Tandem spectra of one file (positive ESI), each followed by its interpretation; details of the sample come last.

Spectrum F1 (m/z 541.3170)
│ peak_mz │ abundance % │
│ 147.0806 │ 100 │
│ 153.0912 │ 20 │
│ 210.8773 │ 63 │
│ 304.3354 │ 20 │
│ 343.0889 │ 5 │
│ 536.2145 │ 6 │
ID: Tentatively Ciclesonide, CC(C)C(=O)OCC(=O)C12OC(C3CCCCC3)OC1CC1C3CCC4=CC(=O)C=CC4(C)C3C(O)CC12C (C32H44O7, [M+H]+). tR 404 s.
Ranked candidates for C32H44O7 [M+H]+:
- Ciclesonide, CC(C)C(=O)OCC(=O)C12OC(C3CCCCC3)OC1CC1C3CCC4=CC(=O)C=CC4(C)C3C(O)CC12C, p=69%
- none of these, p=31%
Assigned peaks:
- 147.0806 C10H11O+
- 153.0912 C9H13O2+

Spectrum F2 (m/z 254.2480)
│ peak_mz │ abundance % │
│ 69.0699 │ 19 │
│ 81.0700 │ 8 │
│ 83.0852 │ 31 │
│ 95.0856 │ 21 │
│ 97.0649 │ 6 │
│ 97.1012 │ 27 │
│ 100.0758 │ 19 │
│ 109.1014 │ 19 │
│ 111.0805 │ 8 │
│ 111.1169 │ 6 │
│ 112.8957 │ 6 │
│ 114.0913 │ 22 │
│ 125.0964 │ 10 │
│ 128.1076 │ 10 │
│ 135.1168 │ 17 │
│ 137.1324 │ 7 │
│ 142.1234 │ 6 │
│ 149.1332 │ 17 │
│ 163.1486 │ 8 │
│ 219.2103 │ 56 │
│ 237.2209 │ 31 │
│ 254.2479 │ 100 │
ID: C16H32NO+; most likely C16H31NO as [M+H]+. No structure assigned. tR 392 s.
Assigned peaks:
- 69.0699 C5H9+ (loss of C11H23NO)
- 81.0700 C6H9+ (loss of C10H23NO)
- 83.0852 C6H11+ (loss of C10H21NO)
- 95.0856 C7H11+ (loss of C9H21NO)
- 97.0649 C6H9O+ (loss of C10H23N)
- 97.1012 C7H13+ (loss of C9H19NO)
- 100.0758 C5H10NO+ (loss of C11H22)
- 109.1014 C8H13+ (loss of C8H19NO)
- 111.0805 C7H11O+ (loss of C9H21N)
- 111.1169 C8H15+ (loss of C8H17NO)
- 114.0913 C6H12NO+ (loss of C10H20)
- 125.0964 C8H13O+ (loss of C8H19N)
- 128.1076 C7H14NO+ (loss of C9H18)
- 135.1168 C10H15+ (loss of C6H17NO)
- 137.1324 C10H17+ (loss of C6H15NO)
- 142.1234 C8H16NO+ (loss of C8H16)
- 219.2103 C16H27+ (loss of H2O + NH3)
- 237.2209 C16H29O+ (loss of NH3)
- 254.2479 precursor

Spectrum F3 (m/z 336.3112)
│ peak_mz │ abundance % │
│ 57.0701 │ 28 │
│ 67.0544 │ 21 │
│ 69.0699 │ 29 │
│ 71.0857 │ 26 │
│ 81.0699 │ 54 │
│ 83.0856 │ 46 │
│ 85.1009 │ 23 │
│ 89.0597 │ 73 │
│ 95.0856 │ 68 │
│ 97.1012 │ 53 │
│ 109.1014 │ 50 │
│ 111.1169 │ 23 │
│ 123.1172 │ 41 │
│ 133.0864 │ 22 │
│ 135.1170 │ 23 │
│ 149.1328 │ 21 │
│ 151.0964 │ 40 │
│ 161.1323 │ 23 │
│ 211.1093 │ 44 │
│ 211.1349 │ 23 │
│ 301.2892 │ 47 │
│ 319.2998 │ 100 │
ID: Ion formula C18H42NO4+; adduct and structure open. A better scan would help confirm this. tR 402 s.
Assigned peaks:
- 57.0701 C4H9+
- 67.0544 C5H7+
- 69.0699 C5H9+
- 71.0857 C5H11+
- 81.0699 C6H9+
- 83.0856 C6H11+
- 85.1009 C6H13+
- 95.0856 C7H11+
- 97.1012 C7H13+
- 109.1014 C8H13+
- 111.1169 C8H15+
- 123.1172 C9H15+
- 135.1170 C10H15+
- 149.1328 C11H17+ (loss of C7H25NO4)
- 151.0964 C6H15O4+ (loss of C12H27N)
- 161.1323 C12H17+ (loss of C6H25NO4)

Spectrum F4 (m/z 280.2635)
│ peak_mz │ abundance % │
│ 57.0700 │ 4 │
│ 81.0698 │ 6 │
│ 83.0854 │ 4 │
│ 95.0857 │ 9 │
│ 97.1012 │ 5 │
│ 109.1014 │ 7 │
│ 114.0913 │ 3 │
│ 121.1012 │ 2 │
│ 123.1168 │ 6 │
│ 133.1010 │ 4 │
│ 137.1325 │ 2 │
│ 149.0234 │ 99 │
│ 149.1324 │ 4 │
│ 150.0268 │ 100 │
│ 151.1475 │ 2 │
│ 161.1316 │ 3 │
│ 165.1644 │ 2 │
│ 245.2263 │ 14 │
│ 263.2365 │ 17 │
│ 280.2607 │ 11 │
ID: Tentative composition C18H34NO+. Some main peaks are unassigned, so the spectrum may be mixed. tR 398 s.

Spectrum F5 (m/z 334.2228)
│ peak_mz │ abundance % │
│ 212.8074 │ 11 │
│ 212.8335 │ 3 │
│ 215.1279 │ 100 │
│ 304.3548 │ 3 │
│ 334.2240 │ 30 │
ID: Tentative composition C16H32NO6+. tR 377 s.
Assigned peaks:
- 215.1279 C11H19O4+ (loss of C5H13NO2)
- 334.2240 precursor

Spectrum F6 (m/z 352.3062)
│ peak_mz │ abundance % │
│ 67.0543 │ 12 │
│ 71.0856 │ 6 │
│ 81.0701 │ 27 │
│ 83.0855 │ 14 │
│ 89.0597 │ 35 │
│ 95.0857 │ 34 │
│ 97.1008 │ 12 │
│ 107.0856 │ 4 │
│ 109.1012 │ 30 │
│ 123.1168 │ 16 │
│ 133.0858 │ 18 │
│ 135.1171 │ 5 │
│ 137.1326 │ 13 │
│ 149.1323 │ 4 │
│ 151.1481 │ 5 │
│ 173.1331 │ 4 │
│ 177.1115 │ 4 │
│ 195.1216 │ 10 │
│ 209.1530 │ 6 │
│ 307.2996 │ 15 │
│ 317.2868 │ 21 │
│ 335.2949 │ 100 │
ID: Tentative composition C18H42NO5+. Another ion of the same compound would help confirm this. tR 407 s.
Assigned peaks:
- 67.0543 C5H7+
- 71.0856 C5H11+
- 81.0701 C6H9+
- 83.0855 C6H11+
- 95.0857 C7H11+
- 97.1008 C7H13+
- 107.0856 C8H11+
- 109.1012 C8H13+
- 123.1168 C9H15+
- 135.1171 C10H15+
- 137.1326 C10H17+
- 149.1323 C11H17+
- 151.1481 C11H19+

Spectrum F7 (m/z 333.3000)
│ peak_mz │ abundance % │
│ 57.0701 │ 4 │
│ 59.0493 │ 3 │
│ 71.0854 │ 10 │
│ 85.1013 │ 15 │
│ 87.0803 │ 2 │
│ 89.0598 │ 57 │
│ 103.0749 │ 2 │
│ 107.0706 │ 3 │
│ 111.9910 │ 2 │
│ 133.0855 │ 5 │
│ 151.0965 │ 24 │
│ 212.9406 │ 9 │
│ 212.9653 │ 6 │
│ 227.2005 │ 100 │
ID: C19H41O4+; most likely C19H40O4 as [M+H]+. No structure assigned. Some main peaks are unassigned, so the spectrum may be mixed. tR 414 s.

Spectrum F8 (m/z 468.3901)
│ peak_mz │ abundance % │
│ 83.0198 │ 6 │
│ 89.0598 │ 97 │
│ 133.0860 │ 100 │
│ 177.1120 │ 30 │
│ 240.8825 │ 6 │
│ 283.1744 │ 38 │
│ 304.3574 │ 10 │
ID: C24H54NO7+; most likely C24H50O7 as [M+NH4]+. No structure assigned. Class: Organooxygen compounds. tR 385 s.
Ranked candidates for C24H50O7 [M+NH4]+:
- Hexaethylene glycol monododecyl ether, CCCCCCCCCCCCOCCOCCOCCOCCOCCOCCO, p=15%
- CCCCCCCCCCC(C)OCCOCCOCCOCCOCCOCCO (in silico), p=5%
- CCCCCCCC(CCCC)OCCOCCOCCOCCOCCOCCO, p=4%
- none of these, p=76%
Assigned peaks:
- 283.1744 C12H27O7+ (loss of C12H27N)

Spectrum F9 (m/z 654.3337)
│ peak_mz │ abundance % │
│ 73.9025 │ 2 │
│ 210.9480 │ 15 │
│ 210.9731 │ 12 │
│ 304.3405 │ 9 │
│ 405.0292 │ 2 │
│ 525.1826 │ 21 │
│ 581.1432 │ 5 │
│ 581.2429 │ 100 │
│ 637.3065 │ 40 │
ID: Tentative composition C33H54NO8P2+. tR 396 s.
Ranked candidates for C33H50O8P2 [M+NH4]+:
- CC(C)(C)c1ccc(OP2(=O)OCC3(CO2)COP(=O)(Oc2ccc(C(C)(C)C)cc2C(C)(C)C)OC3)c(C(C)(C)C)c1, p=33%
- none of these, p=67%
Assigned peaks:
- 525.1826 C25H35O8P2+ (loss of C8H19N)
- 581.2429 C29H43O8P2+ (loss of C4H11N)
- 637.3065 C33H51O8P2+ (loss of NH3)

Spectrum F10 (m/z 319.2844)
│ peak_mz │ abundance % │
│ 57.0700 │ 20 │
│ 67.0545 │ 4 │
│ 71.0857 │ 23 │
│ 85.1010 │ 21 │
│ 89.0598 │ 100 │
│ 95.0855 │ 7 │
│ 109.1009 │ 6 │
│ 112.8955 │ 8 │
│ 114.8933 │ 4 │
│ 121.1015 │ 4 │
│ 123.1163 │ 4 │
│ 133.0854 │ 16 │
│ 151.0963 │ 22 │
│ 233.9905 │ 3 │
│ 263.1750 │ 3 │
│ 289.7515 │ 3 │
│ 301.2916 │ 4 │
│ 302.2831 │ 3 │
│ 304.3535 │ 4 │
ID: C18H39O4+; most likely C18H38O4 as [M+H]+. No structure assigned. tR 402 s.
Ranked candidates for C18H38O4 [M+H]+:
- Triethylene Glycol Monododecyl Ether, CCCCCCCCCCCCOCCOCCOCCO, p=30%
- none of these, p=70%
Assigned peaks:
- 57.0700 C4H9+
- 71.0857 C5H11+
- 85.1010 C6H13+
- 95.0855 C7H11+
- 109.1009 C8H13+
- 123.1163 C9H15+ (loss of C9H24O4)
- 151.0963 C6H15O4+ (loss of C12H24)

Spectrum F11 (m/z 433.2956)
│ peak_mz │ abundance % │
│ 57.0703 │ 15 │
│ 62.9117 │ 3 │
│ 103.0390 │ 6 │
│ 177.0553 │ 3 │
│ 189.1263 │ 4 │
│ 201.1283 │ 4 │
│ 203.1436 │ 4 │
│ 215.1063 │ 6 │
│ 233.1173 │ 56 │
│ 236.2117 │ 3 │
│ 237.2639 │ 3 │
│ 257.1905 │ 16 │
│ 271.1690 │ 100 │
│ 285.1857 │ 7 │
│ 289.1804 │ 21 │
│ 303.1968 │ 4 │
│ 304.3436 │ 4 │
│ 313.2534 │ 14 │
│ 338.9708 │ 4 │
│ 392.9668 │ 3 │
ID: Tentative composition C26H41O5+. tR 401 s.
Assigned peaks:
- 57.0703 C4H9+
- 103.0390 C4H7O3+
- 203.1436 C14H19O+
- 215.1063 C14H15O2+
- 233.1173 C14H17O3+
- 257.1905 C18H25O+ (loss of C8H16O4)
- 271.1690 C18H23O2+ (loss of C8H18O3)
- 285.1857 C19H25O2+ (loss of C7H16O3)
- 289.1804 C18H25O3+ (loss of C8H16O2)
- 313.2534 C22H33O+ (loss of C4H8O4)

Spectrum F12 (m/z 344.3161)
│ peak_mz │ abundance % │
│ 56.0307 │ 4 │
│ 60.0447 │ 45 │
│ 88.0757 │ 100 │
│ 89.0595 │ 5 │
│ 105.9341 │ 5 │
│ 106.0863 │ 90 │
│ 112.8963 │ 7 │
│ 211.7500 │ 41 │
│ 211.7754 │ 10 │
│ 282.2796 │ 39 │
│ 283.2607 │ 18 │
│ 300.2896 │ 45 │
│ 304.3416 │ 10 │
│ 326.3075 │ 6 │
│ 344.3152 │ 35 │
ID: Tentatively N,N-bis(2-hydroxyethyl)hexadecanamide, CCCCCCCCCCCCCCCC(=O)N(CCO)CCO or a related isomer (C20H41NO3, [M+H]+). tR 412 s.
Ranked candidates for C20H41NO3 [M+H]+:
- N,N-bis(2-hydroxyethyl)hexadecanamide, CCCCCCCCCCCCCCCC(=O)N(CCO)CCO, p=56%
- none of these, p=44%
Assigned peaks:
- 60.0447 C2H6NO+
- 88.0757 C4H10NO+
- 106.0863 C4H12NO2+
- 282.2796 C18H36NO+ (loss of C2H6O2)
- 300.2896 C18H38NO2+ (loss of C2H4O)
- 344.3152 precursor

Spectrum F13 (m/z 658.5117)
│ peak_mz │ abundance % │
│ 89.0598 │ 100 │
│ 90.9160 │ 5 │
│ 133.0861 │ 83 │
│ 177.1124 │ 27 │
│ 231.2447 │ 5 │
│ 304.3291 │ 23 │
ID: C33H72NO11+; most likely C33H68O11 as [M+NH4]+. No structure assigned. tR 405 s.
Ranked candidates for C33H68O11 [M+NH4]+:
- C13-Alcohol-10-ethoxylate, CCCCCCCCCCCCCOCCOCCOCCOCCOCCOCCOCCOCCOCCOCCO, p=23%
- CCCCCCCCCCCC(C)OCCOCCOCCOCCOCCOCCOCCOCCOCCOCCO, p=20%
- CC(C)CCCCCCCCCCOCCOCCOCCOCCOCCOCCOCCOCCOCCOCCO, p=5%
- none of these, p=52%
Assigned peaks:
- 89.0598 C4H9O2+
- 133.0861 C6H13O3+
- 177.1124 C8H17O4+

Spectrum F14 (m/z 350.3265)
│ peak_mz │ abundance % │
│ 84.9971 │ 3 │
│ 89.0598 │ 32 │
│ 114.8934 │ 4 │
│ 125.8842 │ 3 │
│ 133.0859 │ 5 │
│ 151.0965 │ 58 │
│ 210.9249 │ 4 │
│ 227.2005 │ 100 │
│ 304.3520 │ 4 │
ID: Tentative composition C19H44NO4+. Another ion of the same compound would help confirm this. tR 413 s.

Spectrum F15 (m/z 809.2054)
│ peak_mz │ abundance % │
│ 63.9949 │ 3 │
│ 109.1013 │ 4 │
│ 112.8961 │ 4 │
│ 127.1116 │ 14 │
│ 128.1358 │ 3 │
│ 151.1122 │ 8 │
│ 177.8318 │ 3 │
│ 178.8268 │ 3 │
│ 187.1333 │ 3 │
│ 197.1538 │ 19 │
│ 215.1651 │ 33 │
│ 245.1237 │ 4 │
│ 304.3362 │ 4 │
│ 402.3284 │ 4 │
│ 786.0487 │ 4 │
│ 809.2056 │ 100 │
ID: Low-mass fragments fit 151.1122 C10H15O+, 109.1013 C8H13+. No confident formula. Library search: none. tR 413 s.

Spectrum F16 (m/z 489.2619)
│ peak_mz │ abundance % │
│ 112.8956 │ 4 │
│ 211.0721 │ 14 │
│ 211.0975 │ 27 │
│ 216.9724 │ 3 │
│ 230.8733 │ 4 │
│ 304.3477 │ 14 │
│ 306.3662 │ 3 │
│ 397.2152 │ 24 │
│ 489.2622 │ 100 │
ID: Tentative composition C29H38NaO5+. Another ion of the same compound would help confirm this. tR 400 s.
Assigned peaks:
- 211.0721 C12H12NaO2+
- 211.0975 C11H15O4+
- 489.2622 precursor

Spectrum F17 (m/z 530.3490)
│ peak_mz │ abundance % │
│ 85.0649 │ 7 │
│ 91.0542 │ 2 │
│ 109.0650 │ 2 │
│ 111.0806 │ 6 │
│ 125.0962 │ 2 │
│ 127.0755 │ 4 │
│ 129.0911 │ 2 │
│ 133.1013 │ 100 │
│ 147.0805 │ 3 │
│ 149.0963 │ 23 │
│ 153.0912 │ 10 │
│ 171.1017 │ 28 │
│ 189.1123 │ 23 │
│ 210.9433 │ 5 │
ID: C31H48NO6+; most likely C31H44O6 as [M+NH4]+. No structure assigned. tR 375 s.
Assigned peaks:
- 85.0649 C5H9O+
- 111.0806 C7H11O+
- 133.1013 C10H13+
- 149.0963 C10H13O+
- 153.0912 C9H13O2+
- 171.1017 C9H15O3+
- 189.1123 C9H17O4+

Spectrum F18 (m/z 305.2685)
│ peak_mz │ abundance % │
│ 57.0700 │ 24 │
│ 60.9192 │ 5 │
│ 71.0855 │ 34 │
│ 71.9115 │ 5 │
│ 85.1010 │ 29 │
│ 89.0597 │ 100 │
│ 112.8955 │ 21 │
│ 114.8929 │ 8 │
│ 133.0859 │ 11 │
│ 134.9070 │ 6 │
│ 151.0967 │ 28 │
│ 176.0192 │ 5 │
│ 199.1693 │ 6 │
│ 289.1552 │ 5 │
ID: Tentatively 2-[2-(2-undecoxyethoxy)ethoxy]ethanol, CCCCCCCCCCCOCCOCCOCCO or a related isomer (C17H36O4, [M+H]+). tR 402 s.
Ranked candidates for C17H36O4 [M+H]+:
- 2-[2-(2-undecoxyethoxy)ethoxy]ethanol, CCCCCCCCCCCOCCOCCOCCO, p=40%
- 2-[2-[2-(2-methyldecoxy)ethoxy]ethoxy]ethanol, CCCCCCCCC(C)COCCOCCOCCO, p=4%
- none of these, p=56%
Assigned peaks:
- 57.0700 C4H9+
- 71.0855 C5H11+
- 85.1010 C6H13+
- 151.0967 C6H15O4+ (loss of C11H22)

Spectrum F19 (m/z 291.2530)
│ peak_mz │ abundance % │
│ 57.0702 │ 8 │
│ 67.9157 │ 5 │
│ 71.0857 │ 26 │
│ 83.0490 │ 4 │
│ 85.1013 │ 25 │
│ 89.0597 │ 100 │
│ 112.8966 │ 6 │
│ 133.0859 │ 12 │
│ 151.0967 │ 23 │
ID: Tentatively 2-[2-(2-decoxyethoxy)ethoxy]ethanol, CCCCCCCCCCOCCOCCOCCO or a related isomer (C16H34O4, [M+H]+). tR 408 s.
Ranked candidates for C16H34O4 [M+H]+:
- 2-[2-(2-decoxyethoxy)ethoxy]ethanol, CCCCCCCCCCOCCOCCOCCO, p=42%
- none of these, p=58%
Assigned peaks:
- 57.0702 C4H9+
- 71.0857 C5H11+
- 83.0490 C5H7O+
- 85.1013 C6H13+
- 151.0967 C6H15O4+ (loss of C10H20)

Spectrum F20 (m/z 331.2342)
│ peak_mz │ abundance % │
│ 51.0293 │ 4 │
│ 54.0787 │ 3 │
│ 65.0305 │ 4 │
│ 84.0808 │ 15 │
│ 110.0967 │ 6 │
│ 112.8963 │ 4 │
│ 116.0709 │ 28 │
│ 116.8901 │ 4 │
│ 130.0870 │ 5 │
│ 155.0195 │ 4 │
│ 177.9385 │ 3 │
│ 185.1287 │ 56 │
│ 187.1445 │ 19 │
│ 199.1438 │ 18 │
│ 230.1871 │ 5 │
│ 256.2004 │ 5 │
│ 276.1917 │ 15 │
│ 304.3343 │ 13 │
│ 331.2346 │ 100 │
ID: Tentative composition C15H31N4O4+. tR 395 s.
Assigned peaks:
- 84.0808 C5H10N+
- 110.0967 C7H12N+
- 116.0709 C5H10NO2+
- 130.0870 C6H12NO2+
- 185.1287 C9H17N2O2+ (loss of C6H14N2O2)
- 187.1445 C9H19N2O2+ (loss of C6H12N2O2)
- 199.1438 C10H19N2O2+ (loss of C5H12N2O2)
- 230.1871 C11H24N3O2+ (loss of C4H7NO2)
- 276.1917 C12H26N3O4+ (loss of C3H5N)
- 331.2346 precursor

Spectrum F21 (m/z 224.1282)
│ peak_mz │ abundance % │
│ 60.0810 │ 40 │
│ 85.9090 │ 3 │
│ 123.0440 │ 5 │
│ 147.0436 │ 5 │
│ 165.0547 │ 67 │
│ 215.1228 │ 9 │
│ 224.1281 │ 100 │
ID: [M]+ of C12H18NO3, probably tyrosine betaine, C[N+](C)(C)C(Cc1ccc(O)cc1)C(=O)O. tR 402 s.
Ranked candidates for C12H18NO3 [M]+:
- tyrosine betaine, C[N+](C)(C)C(Cc1ccc(O)cc1)C(=O)O, p=71%
- none of these, p=29%
Assigned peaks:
- 60.0810 C3H10N+ protonated trimethylamine
- 123.0440 C7H7O2+ (loss of C5H11NO)
- 147.0436 C9H7O2+ (loss of C3H11NO)
- 165.0547 C9H9O3+ (*C(Cc1ccc(O)cc1)C(=O)O)
- 224.1281 precursor

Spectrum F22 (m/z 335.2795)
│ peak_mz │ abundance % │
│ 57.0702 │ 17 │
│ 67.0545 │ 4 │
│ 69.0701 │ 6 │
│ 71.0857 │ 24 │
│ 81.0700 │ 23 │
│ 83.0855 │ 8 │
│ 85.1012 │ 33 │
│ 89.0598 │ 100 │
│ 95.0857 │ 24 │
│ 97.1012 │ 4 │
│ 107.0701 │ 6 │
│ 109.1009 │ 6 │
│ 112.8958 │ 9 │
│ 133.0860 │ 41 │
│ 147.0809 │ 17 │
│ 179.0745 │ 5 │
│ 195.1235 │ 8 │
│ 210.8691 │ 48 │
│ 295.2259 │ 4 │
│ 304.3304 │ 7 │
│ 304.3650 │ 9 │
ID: Tentatively 2-[2-[2-(2-decoxyethoxy)ethoxy]ethoxy]ethanol, CCCCCCCCCCOCCOCCOCCOCCO or a related isomer (C18H38O5, [M+H]+). Class: Organooxygen compounds. tR 405 s.
Ranked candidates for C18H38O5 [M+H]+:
- 2-[2-[2-(2-decoxyethoxy)ethoxy]ethoxy]ethanol, CCCCCCCCCCOCCOCCOCCOCCO, p=38%
- none of these, p=62%
Assigned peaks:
- 57.0702 C4H9+
- 69.0701 C5H9+
- 71.0857 C5H11+
- 81.0700 C6H9+
- 83.0855 C6H11+
- 85.1012 C6H13+
- 95.0857 C7H11+
- 97.1012 C7H13+
- 107.0701 C4H11O3+
- 109.1009 C8H13+
- 195.1235 C8H19O5+ (loss of C10H20)

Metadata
Organism: Komagataella phaffii
MS platform: Q Exactive HF
Study design: Lipidomics of the yeast Komagataella phaffii was used as a benchmark material to validate lipid class quantification. Six replicate data-dependent runs were acquired with two-dimensional HILIC and reverse-phase LC-MS/MS in positive ion mode. There are no experimental groups to compare.
Material: yeast cells lipid extract
Method: 2D HILIC-RP LC-MS/MS, positive mode, Q Exactive HF, data-dependent
Project: Komagataella phaffii lipids 2D RP HILIC
MassIVE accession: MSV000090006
